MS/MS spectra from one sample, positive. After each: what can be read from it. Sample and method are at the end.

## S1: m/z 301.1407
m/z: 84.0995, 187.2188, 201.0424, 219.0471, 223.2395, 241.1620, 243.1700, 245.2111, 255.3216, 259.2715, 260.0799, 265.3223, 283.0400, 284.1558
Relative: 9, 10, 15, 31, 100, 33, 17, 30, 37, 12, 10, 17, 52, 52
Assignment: Ion formula probably C16H22NaO4+. This scan alone may not settle the call. Some main peaks are unassigned, so the spectrum may be mixed. Retention time: 515 s.

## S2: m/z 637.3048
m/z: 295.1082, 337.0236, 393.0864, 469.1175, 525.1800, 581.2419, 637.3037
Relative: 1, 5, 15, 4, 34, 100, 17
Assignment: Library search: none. Candidate ion formulas, none certain: C29H49O15+, score 0.78. Top candidate: [M+H]+ of C29H48O15. If C29H49O15+: peaks explained: 581.2419 C25H41O15+, 525.1800 C21H33O15+, 393.0864 C11H21O15+, 337.0236 C7H13O15+. Mass differences fit C4H8 to 581.2419. Retention time: 519 s.

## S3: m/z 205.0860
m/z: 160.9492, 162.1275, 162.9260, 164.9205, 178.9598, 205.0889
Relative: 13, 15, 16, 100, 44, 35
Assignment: Likely inorganic or metal-containing ion. (p = 0.80). Retention time: 534 s.

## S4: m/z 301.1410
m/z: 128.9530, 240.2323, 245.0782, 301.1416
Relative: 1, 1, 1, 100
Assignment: Ion formula C16H22NaO4+; adduct and structure open. Retention time: 536 s.

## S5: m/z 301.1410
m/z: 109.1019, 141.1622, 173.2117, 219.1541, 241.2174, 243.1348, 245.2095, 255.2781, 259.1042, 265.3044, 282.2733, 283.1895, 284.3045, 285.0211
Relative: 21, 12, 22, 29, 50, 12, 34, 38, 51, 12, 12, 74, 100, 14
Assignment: Ion formula probably C16H22NaO4+. This scan alone may not settle the call. Some main peaks are unassigned, so the spectrum may be mixed. Retention time: 537 s.

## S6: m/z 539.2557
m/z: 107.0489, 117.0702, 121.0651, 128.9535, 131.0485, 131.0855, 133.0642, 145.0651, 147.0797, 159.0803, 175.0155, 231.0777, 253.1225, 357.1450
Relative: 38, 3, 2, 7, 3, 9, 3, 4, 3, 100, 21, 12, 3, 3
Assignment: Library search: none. Candidate ion formulas, none certain: C31H40O6P+, score 0.10. Low-mass fragments fit 131.0855 C10H11+, 107.0489 C7H7O+. Retention time: 537 s.

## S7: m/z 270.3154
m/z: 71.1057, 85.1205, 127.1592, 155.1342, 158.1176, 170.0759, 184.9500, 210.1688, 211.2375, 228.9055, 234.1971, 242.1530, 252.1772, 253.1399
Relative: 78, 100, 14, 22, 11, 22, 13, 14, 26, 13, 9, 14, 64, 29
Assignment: Ion formula probably C18H40N+. Retention time: 544 s.

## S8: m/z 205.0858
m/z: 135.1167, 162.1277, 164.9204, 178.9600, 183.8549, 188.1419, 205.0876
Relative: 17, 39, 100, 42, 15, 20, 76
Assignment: Likely inorganic or metal-containing ion. This scan alone may not settle the call. (p = 0.78). Retention time: 549 s.

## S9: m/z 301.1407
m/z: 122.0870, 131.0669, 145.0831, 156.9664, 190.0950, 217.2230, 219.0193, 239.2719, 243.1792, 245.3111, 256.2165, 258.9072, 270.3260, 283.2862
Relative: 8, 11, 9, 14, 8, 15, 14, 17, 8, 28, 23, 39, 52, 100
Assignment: Ion formula C16H22NaO4+; adduct and structure open. This scan alone may not settle the call. Retention time: 551 s.

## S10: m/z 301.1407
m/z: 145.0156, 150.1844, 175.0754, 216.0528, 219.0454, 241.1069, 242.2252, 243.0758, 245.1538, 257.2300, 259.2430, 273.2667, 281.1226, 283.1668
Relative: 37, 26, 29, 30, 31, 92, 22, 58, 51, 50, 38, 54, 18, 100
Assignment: Ion formula C16H22NaO4+; adduct and structure open. This ion alone may not settle the call. Retention time: 563 s.

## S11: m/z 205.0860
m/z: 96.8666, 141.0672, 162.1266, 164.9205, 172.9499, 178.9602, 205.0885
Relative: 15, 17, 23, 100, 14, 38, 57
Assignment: Likely inorganic or metal-containing ion. This scan alone may not settle the call. (p = 0.78). Retention time: 579 s.

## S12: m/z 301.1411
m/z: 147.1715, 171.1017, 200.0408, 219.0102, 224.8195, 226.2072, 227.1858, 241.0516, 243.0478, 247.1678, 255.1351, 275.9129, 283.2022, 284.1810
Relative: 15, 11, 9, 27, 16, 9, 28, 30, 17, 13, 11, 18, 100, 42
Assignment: Ion formula probably C16H22NaO4+. This ion alone may not settle the call. Retention time: 581 s.

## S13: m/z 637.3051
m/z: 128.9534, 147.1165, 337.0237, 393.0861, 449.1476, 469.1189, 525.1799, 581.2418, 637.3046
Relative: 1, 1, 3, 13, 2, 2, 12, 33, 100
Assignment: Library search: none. Candidate ion formulas, none certain: C29H49O15+, score 0.86. Top candidate: [M+H]+ of C29H48O15. If C29H49O15+: fragment formulas: 581.2418 C25H41O15+, 525.1799 C21H33O15+, 469.1189 C17H25O15+, 393.0861 C11H21O15+, 337.0237 C7H13O15+. Mass differences fit C4H8 to 581.2418. Retention time: 585 s.

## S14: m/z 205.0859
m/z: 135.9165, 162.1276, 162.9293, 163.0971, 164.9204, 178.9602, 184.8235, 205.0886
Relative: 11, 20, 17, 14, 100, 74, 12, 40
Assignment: Likely inorganic or metal-containing ion. (p = 0.80). Retention time: 593 s.

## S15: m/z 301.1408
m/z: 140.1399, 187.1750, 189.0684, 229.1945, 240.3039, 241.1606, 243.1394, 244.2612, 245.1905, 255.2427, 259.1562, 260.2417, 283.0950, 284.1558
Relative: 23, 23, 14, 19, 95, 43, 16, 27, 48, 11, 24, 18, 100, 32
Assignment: Ion formula C16H22NaO4+; adduct and structure open. This ion alone may not settle the call. Some main peaks are unassigned, so the spectrum may be mixed. Retention time: 596 s.

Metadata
Species: Homo sapiens
Mass spectrometer: LTQ Orbitrap Velos
Sample metadata: treatment: mock infection; method: positive ion mode lipidomics, LC-MS/MS; strain: Huh7 cell line; time: 24 h post infection; material: cultured cells (lipid extract)
Title: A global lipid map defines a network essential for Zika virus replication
Tags: lipidomics, Zika virus
